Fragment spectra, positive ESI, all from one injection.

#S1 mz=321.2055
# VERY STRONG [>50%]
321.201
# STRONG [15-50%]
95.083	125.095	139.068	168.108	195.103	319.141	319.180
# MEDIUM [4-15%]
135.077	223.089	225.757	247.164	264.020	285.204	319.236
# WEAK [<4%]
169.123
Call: Tentative composition C17H30NaO4+. Another ion of the same compound would help confirm this. Observed at 4.4 min.

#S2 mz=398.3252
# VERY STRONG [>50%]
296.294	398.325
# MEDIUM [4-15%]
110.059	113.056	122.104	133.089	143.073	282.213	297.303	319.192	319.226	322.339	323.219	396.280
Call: Tentative composition C23H44NO4+. Observed at 6.0 min.
Fragment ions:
  m/z 110.059 C6H8NO+
  m/z 296.294 C19H38NO+
  m/z 398.325 C23H44NO4+ precursor

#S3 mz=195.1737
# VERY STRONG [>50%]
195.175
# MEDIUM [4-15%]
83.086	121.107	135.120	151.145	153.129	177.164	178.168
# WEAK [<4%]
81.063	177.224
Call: Likely formula C13H22O ([M+H]+, ion C13H23O+). Observed at 6.2 min.

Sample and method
Species: Homo sapiens
Mass spectrometer: maXis
Preparation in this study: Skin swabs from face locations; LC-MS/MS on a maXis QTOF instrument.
Sample: treatment: Colgate facial cleanser; time: day 14, 84 hours after use; material: facial skin swab
Data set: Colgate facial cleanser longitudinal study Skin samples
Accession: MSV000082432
